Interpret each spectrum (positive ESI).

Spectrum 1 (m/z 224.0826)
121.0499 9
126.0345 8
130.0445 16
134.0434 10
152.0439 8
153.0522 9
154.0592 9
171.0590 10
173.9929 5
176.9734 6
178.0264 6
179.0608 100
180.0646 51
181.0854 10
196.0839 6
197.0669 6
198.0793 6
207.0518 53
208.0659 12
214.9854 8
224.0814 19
Ion formula probably C13H10N3O+. A better scan would help confirm this. Much of the strong signal is not assigned to this ion. RT = 3.1 min

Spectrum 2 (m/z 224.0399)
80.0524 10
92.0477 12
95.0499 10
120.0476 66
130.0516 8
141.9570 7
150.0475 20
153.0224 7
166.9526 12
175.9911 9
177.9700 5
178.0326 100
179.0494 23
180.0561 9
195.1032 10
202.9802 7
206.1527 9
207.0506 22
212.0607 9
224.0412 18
Tentatively Dihydroaeruginoic acid, O=C(O)C1CSC(c2ccccc2O)=N1 (C10H9NO3S, [M+H]+). RT = 3.1 min

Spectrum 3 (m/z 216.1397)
118.0642 6 C8H8N+ loss of C6H10O
120.0393 8
131.0667 7
146.0488 5
158.0560 17
159.0665 100
160.0710 33
172.0757 18 C11H10NO+ loss of C3H8
173.0881 6
186.0492 10
216.1391 89 precursor
Tentatively 4-pentyl-1H-quinolin-2-one, CCCCCc1cc(=O)[nH]c2ccccc12 or a related isomer (C14H17NO, [M+H]+). A better scan would help confirm this. RT = 3.2 min

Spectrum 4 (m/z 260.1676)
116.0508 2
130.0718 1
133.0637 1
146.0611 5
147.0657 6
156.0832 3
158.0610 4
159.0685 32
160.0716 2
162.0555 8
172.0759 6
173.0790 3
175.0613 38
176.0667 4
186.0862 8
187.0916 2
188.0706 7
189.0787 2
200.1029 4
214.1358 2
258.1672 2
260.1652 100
Reads as calcium adduct ion (CaC15H26N+). RT = 3.3 min

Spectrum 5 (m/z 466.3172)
107.0849 12 C8H11+
145.0995 13 C11H13+
147.1236 13
157.0974 9
158.0831 39
159.1178 17 C12H15+
169.1051 9
185.1314 13 C14H17+
197.1320 19 C15H17+
198.1222 10
199.1476 27 C15H19+
209.1313 35 C16H17+
211.1445 17
213.1632 38 C16H21+
223.1478 12 C17H19+
227.1567 24
237.1624 16 C18H21+
241.1991 29
255.2001 10
277.1906 10
295.2389 14
309.2475 16
319.2450 41
320.2443 19 C16H34NO5+
337.2530 100 C24H33O+
338.2570 14
412.2852 95 C26H38NO3+ loss of 3 H2O
413.2895 27
Tentatively glycocholic acid, CC(CCC(=O)NCC(=O)O)C1CCC2C3C(O)CC4CC(O)CCC4(C)C3CC(O)C12C (C26H43NO6, [M+H]+). RT = 3.6 min.
Structure candidates for C26H43NO6 [M+H]+, most likely first: glycocholic acid, CC(CCC(=O)NCC(=O)O)C1CCC2C3C(O)CC4CC(O)CCC4(C)C3CC(O)C12C: 0.53; CC(CCC(=O)NCC(=O)O)C1CCC2C3(O)CCC4CC(O)CCC4(C)C3CC(O)C12C: 0.06; not listed: 0.41

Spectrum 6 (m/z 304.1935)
146.0554 6
158.0564 6
159.0675 28
160.0731 8
162.0542 15 C9H8NO2+
172.0793 5
175.0654 7
176.0714 4 C10H10NO2+
184.0771 14
188.0722 4
198.0932 10
199.0944 3
200.0669 5
212.1039 4
214.0811 4
240.1390 4
286.1822 100 C18H24NO2+ loss of H2O
287.1838 32
304.1954 12
Ion formula probably C18H26NO3+. RT = 3.9 min

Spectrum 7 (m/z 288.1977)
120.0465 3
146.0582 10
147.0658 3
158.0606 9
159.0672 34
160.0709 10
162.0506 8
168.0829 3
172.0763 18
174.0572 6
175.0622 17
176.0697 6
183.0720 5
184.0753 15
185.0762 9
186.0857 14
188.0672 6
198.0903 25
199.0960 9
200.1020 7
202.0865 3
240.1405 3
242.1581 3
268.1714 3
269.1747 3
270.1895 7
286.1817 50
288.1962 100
The ion is C18H26NO2+. RT = 3.9 min

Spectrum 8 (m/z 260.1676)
130.0644 2 C9H8N+
146.0600 6 C9H8NO+
147.0675 8
158.0577 2
175.0630 42
176.0701 5 C10H10NO2+ loss of C6H12
186.0546 17
187.0589 2
188.0719 7 C11H10NO2+ loss of C5H12
201.0774 2
202.0876 1
258.1515 10
260.1660 100 precursor
Tentatively 2-heptyl-3-hydroxy-4(1H)-Quinolone, CCCCCCCc1nc2ccccc2c(O)c1O (C16H21NO2, [M+H]+). RT = 4.3 min.
Structure candidates for C16H21NO2 [M+H]+, most likely first: 2-heptyl-3-hydroxy-4(1H)-Quinolone, CCCCCCCc1nc2ccccc2c(O)c1O: 0.53; not listed: 0.47

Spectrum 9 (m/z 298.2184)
101.9508 1
130.0666 2 C9H8N+
144.0459 1
156.0719 2
158.0598 2 C10H8NO+
159.0692 35
160.0735 7
161.0797 2
162.0529 1
172.0757 41 C11H10NO+
173.0843 16
184.0777 5 C12H10NO+
186.0923 4 C12H12NO+
188.0685 1
198.0943 5
199.1023 2
212.1079 2 C14H14NO+ loss of C6H14
226.1214 1
240.1494 1
296.2028 6
298.2172 100 precursor
Tentatively CCCCCCCCC=CCc1cc(=O)c2ccccc2[nH]1 or a related isomer (C20H27NO, [M+H]+). Likely class: Quinolines and derivatives. A better scan would help confirm this. RT = 4.3 min.
Structure candidates for C20H27NO [M+H]+, most likely first: CCCCCCCCC=CCc1cc(=O)c2ccccc2[nH]1: 0.47; 2-[(E)-dec-1-enyl]-1-methylquinolin-4-one, CCCCCCCCC=Cc1cc(=O)c2ccccc2n1C: 0.05; 2-octyl-1-prop-1-enylquinolin-4-one, CC=Cn1c(CCCCCCCC)cc(=O)c2ccccc21: 0.04; not listed: 0.44

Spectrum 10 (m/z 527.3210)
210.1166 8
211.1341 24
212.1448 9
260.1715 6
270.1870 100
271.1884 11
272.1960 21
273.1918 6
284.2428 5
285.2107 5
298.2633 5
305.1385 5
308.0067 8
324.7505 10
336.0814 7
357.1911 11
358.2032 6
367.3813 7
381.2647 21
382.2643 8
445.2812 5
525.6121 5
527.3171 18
Ion formula probably C26H48NaO9+. Much of the strong signal is not assigned to this ion. RT = 4.4 min

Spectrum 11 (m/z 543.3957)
124.9850 4
224.0513 3
245.1132 3
270.1864 25 C18H24NO+
271.1897 12
272.2020 100 C18H26NO+
273.2047 21
288.1862 11
336.2098 3
344.9140 3
425.1767 4
Ion formula probably C36H51N2O2+. RT = 4.5 min

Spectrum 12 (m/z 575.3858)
286.1891 12
288.1962 100 C18H26NO2+
289.2009 20
290.2057 5
314.2103 4
315.2190 3
Ion C36H51N2O4+, likely [2M+H]+ of C18H25NO2; structure open. This ion alone may not settle the call. RT = 4.5 min

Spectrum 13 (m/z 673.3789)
85.0264 12 C2H6NaO2+
142.9997 7
170.9964 5
193.1234 5 C12H17O2+
207.0145 7 C6H7O8+
211.1306 16
238.0303 6
245.1035 6 C11H17O6+
260.8869 5
264.0418 8
271.1175 7
288.1896 8
293.9749 6
297.1201 5 C11H21O9+
299.1227 10
315.1071 53
316.1096 13
333.1160 9
333.6671 7
357.1882 10
381.2594 55
382.2654 25
503.2497 23
516.0698 6
527.3265 15 C28H47O9+
530.9742 5
671.3712 10
673.3712 100 precursor
Ion C32H58NaO13+, likely [M+Na]+ of C32H58O13; structure open. A better scan would help confirm this. RT = 4.8 min.
Structure candidates for C32H58O13 [M+Na]+, most likely first: Rha-Rha-C10-C10, CCCCCCCC(CC(=O)O)OC(=O)CC(CCCCCCC)OC1OC(C)C(O)C(O)C1OC1OC(C)C(O)C(O)C1O: 0.47; CCCCCCCC(CC(=O)O)OC(=O)CC(CCCCCCC)OC1OC(C)C(O)C(OC2OC(C)C(O)C(O)C2O)C1O: 0.04; CCCCCCCC(CC(=O)O)OC(=O)CC(CCCCCCC)OC1(OC2OC(C)C(O)C(O)C2O)COC(C)C(O)C1O: 0.04; CCCCCC(C)C(CC(=O)O)OC(=O)CC(OC1OC(C)C(O)C(O)C1OC1OC(C)C(O)C(O)C1O)C(C)CCCCC: 0.03; not listed: 0.42

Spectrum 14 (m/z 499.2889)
161.0193 10
169.0598 9
175.0627 10
181.1531 12
183.0979 100 C8H16NaO3+
184.0817 9
187.0599 8 C8H11O5+
197.0942 7
201.1054 8
211.1301 17 C10H20NaO3+
225.1117 12
226.0403 6
254.2379 11
272.1978 8
289.0883 15
299.2770 8
306.6770 16
329.1575 52
330.1685 16
353.2381 39
354.2338 22
357.1904 31
384.1646 7
389.2107 9 C17H34NaO8+
401.2229 7
419.1788 9
459.2428 9
499.2905 77 precursor
Tentatively CCCCCCCC(CC(=O)O)OC(=O)CC(CCCCC)OC1OC(C)C(O)C(O)C1O or a related isomer (C24H44O9, [M+Na]+). A better scan would help confirm this. RT = 4.8 min.
Structure candidates for C24H44O9 [M+Na]+, most likely first: CCCCCCCC(CC(=O)O)OC(=O)CC(CCCCC)OC1OC(C)C(O)C(O)C1O: 0.13; CCCCCCCC(CC(=O)OC(CCCCC)CC(=O)O)OC1OC(C)C(O)C(O)C1O (in silico): 0.04; not listed: 0.83

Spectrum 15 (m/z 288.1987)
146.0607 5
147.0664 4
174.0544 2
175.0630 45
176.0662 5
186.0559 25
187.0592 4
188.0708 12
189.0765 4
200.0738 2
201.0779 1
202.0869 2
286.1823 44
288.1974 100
Reads as calcium adduct ion (CaC17H30N+). RT = 4.8 min

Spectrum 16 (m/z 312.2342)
130.0667 3 C9H8N+
146.0628 5
147.0686 3
158.0611 4 C10H8NO+
159.0683 54
160.0755 6 C10H10NO+
161.0842 2
172.0771 28 C11H10NO+
173.0816 6
174.0568 3
175.0638 26
176.0668 6
183.0742 3
184.0793 12
185.0847 3
186.0876 9
188.0704 10
198.0896 9 C13H12NO+
199.0919 3
200.1063 5 C13H14NO+
202.0870 3
209.0851 3
210.0945 3
212.1085 3 C14H14NO+
227.0954 2
245.1125 3
310.2177 20
312.2328 100 precursor
Ion formula probably C21H30NO+. A better scan would help confirm this. RT = 5.0 min.
Structure candidates for C21H29NO [M+H]+, most likely first: 1-methyl-2-[(Z)-undec-5-enyl]quinolin-4-one, CCCCCC=CCCCCc1cc(=O)c2ccccc2n1C: 0.06; 2-(3'-(2'-hexylcyclopropyl)propyl)-4-hydroxyquinoline, CCCCCCC1CC1CCCc1cc(=O)c2ccccc2[nH]1: 0.04; not listed: 0.90

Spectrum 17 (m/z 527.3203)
135.1234 5
153.1276 4 C10H17O+
169.0462 6 C6H10NaO4+
183.0025 5
187.0601 5 C8H11O5+
203.0083 4
209.1017 4 C8H17O6+
211.1322 52
212.1349 17
221.0332 5
226.0789 5
242.1489 6
245.1117 6
251.1276 5
270.1827 6
285.1035 4
298.2197 5
329.1341 5
339.1034 5
353.1430 4
357.1907 57
381.2618 56 C20H38NaO5+
382.2641 22
407.2593 7
409.1714 8
419.1662 4
509.3304 4
527.3205 100 precursor
Tentatively Rha-C10-C10, CCCCCCCC(CC(=O)O)OC(=O)CC(CCCCCCC)OC1OC(C)C(O)C(O)C1O or a related isomer (C26H48O9, [M+Na]+). Likely class: Fatty Acyls. RT = 5.0 min.
Structure candidates for C26H48O9 [M+Na]+, most likely first: Rha-C10-C10, CCCCCCCC(CC(=O)O)OC(=O)CC(CCCCCCC)OC1OC(C)C(O)C(O)C1O: 0.68; CCCCCCCCC(OC(=O)CC(CCCCCCC)OC1OC(C)C(O)C(O)C1O)C(=O)O: 0.04; not listed: 0.28

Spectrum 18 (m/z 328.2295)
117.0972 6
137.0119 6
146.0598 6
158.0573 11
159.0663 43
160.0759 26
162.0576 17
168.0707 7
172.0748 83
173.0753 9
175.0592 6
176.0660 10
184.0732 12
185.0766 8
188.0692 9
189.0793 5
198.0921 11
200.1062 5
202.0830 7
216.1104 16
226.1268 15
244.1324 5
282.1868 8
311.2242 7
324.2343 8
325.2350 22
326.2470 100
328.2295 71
Ion C21H30NO2+, likely [M+H]+ of C21H29NO2; structure open. RT = 5.0 min

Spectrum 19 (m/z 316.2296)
144.0451 2 C9H6NO+
146.0592 6 C9H8NO+
147.0635 2
158.0569 1
159.0683 33
160.0705 3
162.0543 8 C9H8NO2+
172.0767 6 C11H10NO+
173.0824 1
174.0545 3 C10H8NO2+
175.0620 17
176.0682 2
184.0749 1
186.0915 7 C12H12NO+
187.0988 2
188.0713 7 C11H10NO2+
189.0760 2
200.1067 1 C13H14NO+
202.0873 1
214.1199 2
298.2136 3 C20H28NO+ loss of H2O
314.2117 24
316.2287 100 precursor
Ion C20H30NO2+, likely [M+H]+ of C20H29NO2; structure open. RT = 5.0 min

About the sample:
Organism or sample type: Pseudomonas aeruginosa
Acquired on: microTOF LC
Preparation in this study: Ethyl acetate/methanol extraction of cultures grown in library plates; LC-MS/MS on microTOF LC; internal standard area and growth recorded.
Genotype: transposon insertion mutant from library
Strain: PA14
Extract: ethyl acetate/methanol
Project: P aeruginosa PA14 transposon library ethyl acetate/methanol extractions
